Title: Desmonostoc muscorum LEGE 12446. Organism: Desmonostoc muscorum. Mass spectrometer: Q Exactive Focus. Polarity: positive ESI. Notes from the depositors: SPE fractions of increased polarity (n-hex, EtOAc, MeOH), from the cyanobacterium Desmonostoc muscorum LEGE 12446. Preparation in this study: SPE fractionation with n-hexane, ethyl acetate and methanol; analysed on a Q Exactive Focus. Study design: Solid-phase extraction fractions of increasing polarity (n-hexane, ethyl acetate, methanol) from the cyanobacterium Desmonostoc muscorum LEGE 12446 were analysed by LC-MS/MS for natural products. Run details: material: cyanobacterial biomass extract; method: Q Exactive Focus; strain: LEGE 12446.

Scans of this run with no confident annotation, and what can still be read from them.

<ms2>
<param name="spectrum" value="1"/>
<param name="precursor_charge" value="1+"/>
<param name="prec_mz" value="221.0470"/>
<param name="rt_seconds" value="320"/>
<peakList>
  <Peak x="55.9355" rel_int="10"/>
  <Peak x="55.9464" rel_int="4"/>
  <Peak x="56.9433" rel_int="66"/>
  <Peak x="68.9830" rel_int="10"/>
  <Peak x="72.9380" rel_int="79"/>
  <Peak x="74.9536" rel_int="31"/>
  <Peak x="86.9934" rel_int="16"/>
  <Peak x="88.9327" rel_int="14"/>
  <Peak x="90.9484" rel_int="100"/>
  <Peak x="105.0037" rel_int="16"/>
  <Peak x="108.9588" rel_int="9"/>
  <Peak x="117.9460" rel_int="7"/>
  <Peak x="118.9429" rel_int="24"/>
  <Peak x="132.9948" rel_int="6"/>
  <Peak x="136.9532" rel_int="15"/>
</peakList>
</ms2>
Reads as inorganic or metal-containing ion.

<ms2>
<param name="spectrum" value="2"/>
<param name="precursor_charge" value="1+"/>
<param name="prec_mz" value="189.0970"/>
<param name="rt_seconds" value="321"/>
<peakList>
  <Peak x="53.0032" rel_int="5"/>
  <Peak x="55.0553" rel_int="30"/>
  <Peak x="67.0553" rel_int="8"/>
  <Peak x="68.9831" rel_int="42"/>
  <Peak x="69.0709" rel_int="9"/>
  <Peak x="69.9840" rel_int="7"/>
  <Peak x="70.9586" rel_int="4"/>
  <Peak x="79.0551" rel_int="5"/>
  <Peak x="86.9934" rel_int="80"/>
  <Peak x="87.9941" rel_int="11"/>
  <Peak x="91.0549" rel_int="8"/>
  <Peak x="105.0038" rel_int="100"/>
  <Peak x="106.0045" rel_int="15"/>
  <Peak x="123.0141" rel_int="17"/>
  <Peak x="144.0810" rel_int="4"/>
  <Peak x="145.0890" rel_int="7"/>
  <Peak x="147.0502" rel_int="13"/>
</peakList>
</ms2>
Neutral losses: C3H6 to 147.0502.

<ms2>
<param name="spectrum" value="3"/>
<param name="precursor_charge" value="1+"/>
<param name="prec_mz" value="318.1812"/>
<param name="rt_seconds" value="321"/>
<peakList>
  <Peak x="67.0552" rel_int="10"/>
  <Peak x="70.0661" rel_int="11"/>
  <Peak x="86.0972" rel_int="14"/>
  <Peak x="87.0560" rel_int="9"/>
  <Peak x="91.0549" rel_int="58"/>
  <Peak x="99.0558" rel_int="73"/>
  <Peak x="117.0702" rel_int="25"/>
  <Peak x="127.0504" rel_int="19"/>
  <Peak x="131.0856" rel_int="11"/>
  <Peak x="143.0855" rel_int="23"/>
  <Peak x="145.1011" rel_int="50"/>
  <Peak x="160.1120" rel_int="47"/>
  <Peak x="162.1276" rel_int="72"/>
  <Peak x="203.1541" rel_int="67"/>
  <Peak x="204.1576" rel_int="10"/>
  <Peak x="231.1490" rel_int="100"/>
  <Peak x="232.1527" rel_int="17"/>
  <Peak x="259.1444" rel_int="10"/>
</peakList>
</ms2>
Low-mass fragments fit 117.0702 C9H9+, 99.0558 C4H7N2O+, 91.0549 C7H7+, 87.0560 C3H7N2O+, 86.0972 C5H12N+, 70.0661 C4H8N+.

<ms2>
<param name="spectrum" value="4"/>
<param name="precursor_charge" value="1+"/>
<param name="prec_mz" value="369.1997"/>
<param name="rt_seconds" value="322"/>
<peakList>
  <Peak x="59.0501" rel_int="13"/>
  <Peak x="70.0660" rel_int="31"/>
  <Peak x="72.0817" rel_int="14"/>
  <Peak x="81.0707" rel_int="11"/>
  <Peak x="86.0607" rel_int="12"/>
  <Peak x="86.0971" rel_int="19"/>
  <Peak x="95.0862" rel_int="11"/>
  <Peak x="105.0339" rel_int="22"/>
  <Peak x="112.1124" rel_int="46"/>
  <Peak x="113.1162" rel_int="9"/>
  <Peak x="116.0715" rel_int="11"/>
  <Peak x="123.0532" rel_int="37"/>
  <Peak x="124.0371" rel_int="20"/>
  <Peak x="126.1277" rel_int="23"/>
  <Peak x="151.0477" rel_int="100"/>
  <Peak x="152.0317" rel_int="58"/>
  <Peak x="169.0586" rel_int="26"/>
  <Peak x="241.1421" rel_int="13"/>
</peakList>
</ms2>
Likely formula C16H30N2O6 ([M+Na]+, ion C16H30N2NaO6+). Likely class: Carboxylic acids and derivatives. Another ion of the same compound would help confirm this.
Peak assignments: 59.0501 C3H7O+; 70.0660 C4H8N+; 72.0817 C4H10N+; 81.0707 C6H9+; 86.0607 C4H8NO+; 86.0971 C5H12N+; 95.0862 C7H11+; 105.0339 C7H5O+; 112.1124 C7H14N+; 116.0715 C5H10NO2+; 123.0532 C4H8N2NaO+; 124.0371 C4H7NNaO2+; 126.1277 C8H16N+; 151.0477 C5H8N2NaO2+; 152.0317 C5H7NNaO3+; 169.0586 C5H10N2NaO3+; 241.1421 C11H22NaO4+

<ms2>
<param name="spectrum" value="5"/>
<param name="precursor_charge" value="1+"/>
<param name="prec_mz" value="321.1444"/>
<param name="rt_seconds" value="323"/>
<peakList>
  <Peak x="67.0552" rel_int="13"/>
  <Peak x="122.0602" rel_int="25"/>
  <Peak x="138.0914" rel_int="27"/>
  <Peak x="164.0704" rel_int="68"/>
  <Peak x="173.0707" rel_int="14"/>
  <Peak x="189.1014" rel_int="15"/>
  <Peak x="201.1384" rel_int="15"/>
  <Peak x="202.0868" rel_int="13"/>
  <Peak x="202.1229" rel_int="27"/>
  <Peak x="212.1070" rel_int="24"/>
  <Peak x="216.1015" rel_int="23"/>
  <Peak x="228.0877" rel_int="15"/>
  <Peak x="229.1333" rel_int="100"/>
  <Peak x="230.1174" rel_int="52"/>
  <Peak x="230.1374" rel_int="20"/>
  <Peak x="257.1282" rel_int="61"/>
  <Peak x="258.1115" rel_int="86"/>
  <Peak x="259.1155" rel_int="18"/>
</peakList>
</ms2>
Ion formula probably C16H21N2O5+. The call may need more than this one scan.

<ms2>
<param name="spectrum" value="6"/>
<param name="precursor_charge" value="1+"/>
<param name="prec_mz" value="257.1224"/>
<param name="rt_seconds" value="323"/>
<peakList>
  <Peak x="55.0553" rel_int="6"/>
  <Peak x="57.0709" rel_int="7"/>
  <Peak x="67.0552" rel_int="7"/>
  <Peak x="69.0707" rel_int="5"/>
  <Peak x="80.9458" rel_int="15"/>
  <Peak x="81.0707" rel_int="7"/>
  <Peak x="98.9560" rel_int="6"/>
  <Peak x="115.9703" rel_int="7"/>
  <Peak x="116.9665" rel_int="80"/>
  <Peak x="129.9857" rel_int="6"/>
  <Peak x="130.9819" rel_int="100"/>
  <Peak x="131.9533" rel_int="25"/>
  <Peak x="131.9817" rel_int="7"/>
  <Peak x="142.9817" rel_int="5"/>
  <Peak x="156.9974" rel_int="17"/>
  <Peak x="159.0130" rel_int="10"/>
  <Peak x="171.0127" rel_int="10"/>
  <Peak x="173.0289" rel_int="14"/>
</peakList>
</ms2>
Low-mass fragments fit 81.0707 C6H9+, 69.0707 C5H9+.

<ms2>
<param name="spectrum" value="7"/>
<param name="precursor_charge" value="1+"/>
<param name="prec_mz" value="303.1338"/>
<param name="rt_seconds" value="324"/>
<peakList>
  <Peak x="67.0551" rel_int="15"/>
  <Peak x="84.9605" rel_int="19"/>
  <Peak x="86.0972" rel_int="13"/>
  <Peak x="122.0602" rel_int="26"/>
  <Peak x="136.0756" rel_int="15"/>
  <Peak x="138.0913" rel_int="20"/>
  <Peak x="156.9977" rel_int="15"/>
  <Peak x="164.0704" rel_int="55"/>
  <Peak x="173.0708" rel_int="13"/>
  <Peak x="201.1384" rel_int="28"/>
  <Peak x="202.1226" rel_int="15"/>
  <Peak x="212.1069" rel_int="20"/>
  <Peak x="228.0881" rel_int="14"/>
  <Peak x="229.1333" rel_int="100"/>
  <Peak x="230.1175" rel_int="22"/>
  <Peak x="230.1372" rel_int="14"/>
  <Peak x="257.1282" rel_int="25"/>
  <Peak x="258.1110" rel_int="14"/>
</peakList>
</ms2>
Ion formula probably C16H19N2O4+.

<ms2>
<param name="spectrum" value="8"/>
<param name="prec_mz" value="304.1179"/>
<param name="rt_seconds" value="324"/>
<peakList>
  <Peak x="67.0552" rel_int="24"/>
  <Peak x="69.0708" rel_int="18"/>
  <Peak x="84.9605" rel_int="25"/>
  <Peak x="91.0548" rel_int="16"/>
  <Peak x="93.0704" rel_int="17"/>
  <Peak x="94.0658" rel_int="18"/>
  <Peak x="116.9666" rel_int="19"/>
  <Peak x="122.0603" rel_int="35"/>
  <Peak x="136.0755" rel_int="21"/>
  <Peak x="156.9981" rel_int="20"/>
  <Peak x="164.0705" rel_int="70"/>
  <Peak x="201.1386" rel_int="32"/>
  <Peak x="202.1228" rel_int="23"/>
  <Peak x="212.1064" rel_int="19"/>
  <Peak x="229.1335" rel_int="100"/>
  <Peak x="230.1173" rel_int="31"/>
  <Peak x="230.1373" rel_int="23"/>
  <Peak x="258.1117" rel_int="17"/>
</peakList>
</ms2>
Low-mass fragments fit 122.0603 C7H8NO+, 94.0658 C6H8N+, 93.0704 C7H9+, 91.0548 C7H7+.

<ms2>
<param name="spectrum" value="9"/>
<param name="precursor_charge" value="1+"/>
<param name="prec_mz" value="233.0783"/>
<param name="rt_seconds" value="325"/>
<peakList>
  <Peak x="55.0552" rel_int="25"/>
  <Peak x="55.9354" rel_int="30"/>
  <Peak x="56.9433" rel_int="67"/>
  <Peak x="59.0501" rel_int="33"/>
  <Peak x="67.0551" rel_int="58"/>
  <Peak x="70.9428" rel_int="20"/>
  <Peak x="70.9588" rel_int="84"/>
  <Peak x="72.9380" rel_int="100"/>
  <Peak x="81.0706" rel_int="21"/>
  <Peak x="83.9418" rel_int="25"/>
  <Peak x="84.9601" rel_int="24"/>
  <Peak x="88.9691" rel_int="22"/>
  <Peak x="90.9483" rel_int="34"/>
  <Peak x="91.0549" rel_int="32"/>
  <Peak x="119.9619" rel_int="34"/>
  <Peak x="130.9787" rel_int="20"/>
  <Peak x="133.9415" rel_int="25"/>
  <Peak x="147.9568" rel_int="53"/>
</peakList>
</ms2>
Low-mass fragments fit 91.0549 C7H7+, 81.0706 C6H9+, 67.0551 C5H7+.

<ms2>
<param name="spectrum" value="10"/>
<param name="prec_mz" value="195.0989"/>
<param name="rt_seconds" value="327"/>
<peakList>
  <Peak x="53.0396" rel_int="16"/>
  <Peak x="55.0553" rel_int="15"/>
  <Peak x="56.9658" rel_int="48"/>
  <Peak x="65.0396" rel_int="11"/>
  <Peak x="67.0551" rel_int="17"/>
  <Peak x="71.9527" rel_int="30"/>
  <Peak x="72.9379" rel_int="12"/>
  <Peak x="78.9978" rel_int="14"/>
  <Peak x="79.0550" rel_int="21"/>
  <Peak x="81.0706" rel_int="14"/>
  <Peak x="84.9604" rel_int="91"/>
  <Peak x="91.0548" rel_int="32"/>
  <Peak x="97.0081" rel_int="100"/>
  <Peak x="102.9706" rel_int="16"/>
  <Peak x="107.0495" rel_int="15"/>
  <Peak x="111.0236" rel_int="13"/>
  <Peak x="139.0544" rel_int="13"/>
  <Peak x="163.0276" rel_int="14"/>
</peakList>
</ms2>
Likely formula C9H16O3 ([M+Na]+, ion C9H16NaO3+). Much of the strong signal is not assigned to this ion.

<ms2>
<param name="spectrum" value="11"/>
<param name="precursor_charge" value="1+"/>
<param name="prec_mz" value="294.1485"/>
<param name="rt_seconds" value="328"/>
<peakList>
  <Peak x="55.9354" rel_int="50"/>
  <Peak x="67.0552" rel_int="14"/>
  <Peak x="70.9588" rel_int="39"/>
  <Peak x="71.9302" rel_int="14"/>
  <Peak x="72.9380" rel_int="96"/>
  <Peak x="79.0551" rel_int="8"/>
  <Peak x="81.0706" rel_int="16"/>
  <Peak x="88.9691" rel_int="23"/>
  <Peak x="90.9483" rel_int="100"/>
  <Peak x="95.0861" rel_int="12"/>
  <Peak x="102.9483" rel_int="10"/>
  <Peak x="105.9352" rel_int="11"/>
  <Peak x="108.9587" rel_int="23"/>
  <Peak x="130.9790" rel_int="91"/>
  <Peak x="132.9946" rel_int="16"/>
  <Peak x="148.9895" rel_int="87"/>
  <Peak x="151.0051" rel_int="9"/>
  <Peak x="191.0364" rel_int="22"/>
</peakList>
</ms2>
Reads as iron adduct ion (FeC13H29NONa+).

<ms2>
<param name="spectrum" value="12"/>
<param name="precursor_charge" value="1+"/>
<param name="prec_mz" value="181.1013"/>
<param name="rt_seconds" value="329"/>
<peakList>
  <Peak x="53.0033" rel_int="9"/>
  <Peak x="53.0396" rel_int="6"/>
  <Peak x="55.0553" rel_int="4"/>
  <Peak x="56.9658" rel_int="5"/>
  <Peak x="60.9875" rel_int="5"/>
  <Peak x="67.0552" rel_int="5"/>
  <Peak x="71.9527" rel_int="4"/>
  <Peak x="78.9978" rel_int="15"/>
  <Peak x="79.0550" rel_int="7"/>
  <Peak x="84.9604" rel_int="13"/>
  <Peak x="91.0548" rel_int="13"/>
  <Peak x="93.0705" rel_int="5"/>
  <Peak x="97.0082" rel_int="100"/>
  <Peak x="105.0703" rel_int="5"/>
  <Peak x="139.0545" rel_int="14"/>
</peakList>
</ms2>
Reads as calcium adduct ion (CaC8H17N2+).

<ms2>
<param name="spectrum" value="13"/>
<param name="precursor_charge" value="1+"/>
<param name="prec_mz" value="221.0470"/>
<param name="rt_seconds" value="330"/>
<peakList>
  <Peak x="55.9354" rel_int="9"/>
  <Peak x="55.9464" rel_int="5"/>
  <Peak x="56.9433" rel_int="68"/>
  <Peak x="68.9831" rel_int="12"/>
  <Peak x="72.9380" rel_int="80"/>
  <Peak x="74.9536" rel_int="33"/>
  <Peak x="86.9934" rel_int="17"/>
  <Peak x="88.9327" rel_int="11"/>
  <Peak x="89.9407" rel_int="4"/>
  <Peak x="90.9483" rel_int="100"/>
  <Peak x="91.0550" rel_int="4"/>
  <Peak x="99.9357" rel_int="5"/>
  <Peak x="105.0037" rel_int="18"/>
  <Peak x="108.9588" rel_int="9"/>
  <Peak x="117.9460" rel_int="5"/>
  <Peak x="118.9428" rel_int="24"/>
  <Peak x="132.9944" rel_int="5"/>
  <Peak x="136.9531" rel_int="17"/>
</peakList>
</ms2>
Reads as inorganic or metal-containing ion.

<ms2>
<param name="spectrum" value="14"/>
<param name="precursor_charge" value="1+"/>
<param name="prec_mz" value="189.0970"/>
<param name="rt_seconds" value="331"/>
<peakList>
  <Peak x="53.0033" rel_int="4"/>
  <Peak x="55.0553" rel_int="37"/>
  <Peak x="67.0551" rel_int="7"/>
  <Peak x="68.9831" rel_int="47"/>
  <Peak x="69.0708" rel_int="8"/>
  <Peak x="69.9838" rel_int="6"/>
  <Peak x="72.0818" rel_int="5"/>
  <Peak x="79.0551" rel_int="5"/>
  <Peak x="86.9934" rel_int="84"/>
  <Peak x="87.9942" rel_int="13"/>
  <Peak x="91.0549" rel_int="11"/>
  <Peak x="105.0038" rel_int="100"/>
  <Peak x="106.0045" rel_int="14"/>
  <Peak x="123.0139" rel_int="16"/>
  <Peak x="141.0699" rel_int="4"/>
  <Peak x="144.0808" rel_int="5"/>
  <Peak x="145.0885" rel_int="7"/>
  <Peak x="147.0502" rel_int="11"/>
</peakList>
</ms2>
Neutral losses: C3H6 to 147.0502. Low-mass fragments fit 69.0708 C5H9+, 67.0551 C5H7+.

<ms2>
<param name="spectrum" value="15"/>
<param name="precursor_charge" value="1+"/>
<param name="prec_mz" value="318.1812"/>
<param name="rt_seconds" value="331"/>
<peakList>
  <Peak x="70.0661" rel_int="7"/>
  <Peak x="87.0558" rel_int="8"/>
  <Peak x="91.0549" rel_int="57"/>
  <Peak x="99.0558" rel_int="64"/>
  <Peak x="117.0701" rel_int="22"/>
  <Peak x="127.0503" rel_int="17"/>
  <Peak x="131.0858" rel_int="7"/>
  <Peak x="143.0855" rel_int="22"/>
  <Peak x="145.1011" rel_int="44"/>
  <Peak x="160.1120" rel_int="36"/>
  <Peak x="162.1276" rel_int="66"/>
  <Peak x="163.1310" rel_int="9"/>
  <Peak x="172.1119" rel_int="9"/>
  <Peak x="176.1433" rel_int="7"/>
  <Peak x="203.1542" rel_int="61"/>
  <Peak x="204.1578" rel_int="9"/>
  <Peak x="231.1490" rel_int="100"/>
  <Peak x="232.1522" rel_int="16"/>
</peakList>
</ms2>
Ion formula probably C17H24N3O3+. Another ion of the same compound would help confirm this.

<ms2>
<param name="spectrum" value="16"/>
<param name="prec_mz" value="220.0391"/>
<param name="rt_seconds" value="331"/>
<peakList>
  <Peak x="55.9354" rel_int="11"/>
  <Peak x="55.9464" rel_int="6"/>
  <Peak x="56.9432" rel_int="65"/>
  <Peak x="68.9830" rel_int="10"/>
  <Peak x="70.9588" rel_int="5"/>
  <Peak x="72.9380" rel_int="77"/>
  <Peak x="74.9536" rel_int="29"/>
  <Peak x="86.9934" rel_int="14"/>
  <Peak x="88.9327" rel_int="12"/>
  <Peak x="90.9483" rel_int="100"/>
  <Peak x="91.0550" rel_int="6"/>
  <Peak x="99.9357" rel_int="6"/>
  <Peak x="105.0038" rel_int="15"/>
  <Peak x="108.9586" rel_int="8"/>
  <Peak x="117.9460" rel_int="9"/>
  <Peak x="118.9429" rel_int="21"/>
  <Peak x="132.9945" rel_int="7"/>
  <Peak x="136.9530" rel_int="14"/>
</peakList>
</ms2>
Reads as inorganic or metal-containing ion.

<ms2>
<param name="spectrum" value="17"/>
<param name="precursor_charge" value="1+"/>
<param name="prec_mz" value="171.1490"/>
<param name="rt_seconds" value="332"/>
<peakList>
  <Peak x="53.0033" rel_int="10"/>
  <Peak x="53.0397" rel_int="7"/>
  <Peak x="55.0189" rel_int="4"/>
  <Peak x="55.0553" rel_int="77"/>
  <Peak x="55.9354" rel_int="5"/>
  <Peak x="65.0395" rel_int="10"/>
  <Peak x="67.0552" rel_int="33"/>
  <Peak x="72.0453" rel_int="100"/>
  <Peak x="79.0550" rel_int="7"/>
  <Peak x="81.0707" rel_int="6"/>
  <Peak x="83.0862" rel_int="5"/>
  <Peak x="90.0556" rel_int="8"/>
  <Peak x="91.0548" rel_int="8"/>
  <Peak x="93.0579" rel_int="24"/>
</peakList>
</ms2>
Likely formula C9H18N2O ([M+H]+, ion C9H19N2O+).
Peak assignments: 53.0033 C3HO+; 53.0397 C4H5+; 55.0189 C3H3O+; 55.0553 C4H7+; 65.0395 C5H5+; 67.0552 C5H7+; 72.0453 C3H6NO+ (C6H13N lost); 79.0550 C6H7+ (C3H12N2O lost); 81.0707 C6H9+ (C3H10N2O lost); 83.0862 C6H11+ (C3H8N2O lost); 91.0548 C7H7+ (C2H12N2O lost); 93.0579 C6H7N+•

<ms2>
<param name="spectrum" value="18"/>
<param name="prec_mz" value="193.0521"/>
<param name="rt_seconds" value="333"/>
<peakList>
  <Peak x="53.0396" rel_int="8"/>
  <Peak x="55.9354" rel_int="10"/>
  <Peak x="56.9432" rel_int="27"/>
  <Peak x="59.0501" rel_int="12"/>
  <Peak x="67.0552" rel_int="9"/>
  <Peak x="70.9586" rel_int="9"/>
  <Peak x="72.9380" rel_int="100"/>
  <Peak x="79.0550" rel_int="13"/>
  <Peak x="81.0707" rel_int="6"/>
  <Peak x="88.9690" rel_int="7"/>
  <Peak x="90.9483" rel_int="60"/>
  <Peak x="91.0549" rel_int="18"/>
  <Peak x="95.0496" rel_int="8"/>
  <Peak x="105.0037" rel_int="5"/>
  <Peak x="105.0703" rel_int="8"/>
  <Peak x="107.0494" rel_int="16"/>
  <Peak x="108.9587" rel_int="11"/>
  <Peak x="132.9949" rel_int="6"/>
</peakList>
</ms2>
Reads as iron adduct ion (FeC6H17O3+).

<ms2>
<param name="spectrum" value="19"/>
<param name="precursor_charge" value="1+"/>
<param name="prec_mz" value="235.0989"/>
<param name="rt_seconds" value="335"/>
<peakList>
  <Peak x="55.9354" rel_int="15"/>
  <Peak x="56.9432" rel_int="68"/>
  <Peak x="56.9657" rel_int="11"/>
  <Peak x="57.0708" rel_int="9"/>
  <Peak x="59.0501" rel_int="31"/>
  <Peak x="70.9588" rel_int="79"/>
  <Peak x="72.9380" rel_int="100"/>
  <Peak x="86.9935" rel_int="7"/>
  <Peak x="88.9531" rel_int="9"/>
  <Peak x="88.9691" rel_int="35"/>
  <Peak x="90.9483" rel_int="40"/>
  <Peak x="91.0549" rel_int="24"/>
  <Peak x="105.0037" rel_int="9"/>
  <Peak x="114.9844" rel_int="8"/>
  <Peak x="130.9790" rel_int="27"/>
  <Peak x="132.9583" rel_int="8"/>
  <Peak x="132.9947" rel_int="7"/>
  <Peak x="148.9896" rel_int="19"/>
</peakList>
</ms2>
Reads as iron adduct ion (FeC9H23O3+).

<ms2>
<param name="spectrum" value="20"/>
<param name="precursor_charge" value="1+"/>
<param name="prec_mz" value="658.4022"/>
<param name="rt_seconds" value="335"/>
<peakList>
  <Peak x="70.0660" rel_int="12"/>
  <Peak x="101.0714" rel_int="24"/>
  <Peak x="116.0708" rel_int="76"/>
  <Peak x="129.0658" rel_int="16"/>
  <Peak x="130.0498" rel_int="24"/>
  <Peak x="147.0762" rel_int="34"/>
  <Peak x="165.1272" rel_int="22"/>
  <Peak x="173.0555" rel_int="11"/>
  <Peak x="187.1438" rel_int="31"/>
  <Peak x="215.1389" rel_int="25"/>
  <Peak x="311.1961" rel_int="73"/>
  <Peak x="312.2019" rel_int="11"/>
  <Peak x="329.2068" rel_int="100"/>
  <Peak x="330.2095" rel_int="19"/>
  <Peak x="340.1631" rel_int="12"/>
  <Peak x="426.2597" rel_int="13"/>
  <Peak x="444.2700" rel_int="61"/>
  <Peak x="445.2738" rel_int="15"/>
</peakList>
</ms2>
Low-mass fragments fit 116.0708 C5H10NO2+, 101.0714 C4H9N2O+, 70.0660 C4H8N+.

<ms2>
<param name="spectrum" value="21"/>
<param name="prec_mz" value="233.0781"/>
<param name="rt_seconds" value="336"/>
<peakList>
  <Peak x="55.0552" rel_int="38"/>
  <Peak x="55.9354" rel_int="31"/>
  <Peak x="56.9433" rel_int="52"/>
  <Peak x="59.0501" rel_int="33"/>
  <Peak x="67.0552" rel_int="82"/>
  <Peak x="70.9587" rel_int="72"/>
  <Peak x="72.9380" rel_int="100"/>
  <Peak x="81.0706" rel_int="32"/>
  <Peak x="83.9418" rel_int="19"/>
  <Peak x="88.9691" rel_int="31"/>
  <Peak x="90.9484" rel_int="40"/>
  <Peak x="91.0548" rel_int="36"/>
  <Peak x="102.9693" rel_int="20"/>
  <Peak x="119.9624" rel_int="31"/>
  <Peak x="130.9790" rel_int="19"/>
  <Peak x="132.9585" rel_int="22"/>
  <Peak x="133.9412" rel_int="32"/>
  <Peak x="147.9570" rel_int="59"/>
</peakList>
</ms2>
Low-mass fragments fit 91.0548 C7H7+, 81.0706 C6H9+.

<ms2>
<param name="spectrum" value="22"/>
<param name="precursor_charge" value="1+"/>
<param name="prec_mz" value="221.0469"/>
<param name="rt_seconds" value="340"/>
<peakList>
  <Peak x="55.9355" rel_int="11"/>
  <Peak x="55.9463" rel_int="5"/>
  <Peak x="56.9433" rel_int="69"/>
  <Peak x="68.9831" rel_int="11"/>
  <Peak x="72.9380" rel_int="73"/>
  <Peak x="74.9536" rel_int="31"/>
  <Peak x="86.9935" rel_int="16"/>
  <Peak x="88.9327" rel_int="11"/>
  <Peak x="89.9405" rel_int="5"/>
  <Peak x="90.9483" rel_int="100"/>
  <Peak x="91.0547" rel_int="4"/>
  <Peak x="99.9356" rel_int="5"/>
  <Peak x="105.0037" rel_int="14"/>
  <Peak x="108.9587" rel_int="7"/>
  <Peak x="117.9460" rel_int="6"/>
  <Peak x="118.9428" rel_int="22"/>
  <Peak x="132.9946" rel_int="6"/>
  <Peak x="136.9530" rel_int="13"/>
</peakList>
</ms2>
Reads as inorganic or metal-containing ion.

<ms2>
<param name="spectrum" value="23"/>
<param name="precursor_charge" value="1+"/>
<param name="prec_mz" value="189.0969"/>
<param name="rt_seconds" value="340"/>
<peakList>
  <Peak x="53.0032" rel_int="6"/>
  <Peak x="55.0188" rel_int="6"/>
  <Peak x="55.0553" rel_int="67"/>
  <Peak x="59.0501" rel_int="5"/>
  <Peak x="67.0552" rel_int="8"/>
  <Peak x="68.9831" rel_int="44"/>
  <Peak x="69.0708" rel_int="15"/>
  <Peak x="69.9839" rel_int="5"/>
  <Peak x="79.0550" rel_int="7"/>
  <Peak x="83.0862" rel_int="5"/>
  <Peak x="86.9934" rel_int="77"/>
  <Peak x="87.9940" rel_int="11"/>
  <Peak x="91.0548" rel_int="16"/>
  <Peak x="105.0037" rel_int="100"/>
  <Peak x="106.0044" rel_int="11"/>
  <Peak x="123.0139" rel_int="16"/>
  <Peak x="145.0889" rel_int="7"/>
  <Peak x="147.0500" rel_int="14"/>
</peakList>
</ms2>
Neutral losses: C3H6 to 147.0500. Low-mass fragments fit 83.0862 C6H11+, 69.0708 C5H9+.

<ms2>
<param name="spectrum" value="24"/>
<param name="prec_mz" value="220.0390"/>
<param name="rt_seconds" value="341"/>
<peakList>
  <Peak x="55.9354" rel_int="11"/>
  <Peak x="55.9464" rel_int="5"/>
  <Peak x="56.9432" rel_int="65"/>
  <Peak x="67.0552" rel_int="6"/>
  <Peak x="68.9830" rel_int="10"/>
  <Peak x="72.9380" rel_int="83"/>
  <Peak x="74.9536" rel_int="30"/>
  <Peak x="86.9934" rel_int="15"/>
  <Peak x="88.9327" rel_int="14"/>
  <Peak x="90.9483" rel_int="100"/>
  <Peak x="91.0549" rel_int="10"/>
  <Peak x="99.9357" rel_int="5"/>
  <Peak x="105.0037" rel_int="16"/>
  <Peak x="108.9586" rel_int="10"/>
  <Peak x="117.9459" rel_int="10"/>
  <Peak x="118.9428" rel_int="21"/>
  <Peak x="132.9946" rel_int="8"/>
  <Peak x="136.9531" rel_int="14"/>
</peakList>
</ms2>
Reads as inorganic or metal-containing ion.

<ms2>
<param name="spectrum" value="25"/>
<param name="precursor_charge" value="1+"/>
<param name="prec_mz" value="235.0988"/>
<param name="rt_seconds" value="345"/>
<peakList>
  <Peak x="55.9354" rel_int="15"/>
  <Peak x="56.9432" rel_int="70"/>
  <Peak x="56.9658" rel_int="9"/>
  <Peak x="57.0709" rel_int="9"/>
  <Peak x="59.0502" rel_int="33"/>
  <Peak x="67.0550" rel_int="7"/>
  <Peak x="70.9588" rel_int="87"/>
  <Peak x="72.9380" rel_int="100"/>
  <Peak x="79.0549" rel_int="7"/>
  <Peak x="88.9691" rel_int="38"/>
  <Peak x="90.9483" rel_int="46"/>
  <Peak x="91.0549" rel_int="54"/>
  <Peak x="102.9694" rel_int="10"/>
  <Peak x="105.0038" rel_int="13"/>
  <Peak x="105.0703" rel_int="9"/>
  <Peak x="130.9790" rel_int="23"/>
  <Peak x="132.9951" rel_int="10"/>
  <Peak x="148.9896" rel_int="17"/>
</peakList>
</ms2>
Reads as iron adduct ion (FeC9H23O3+).
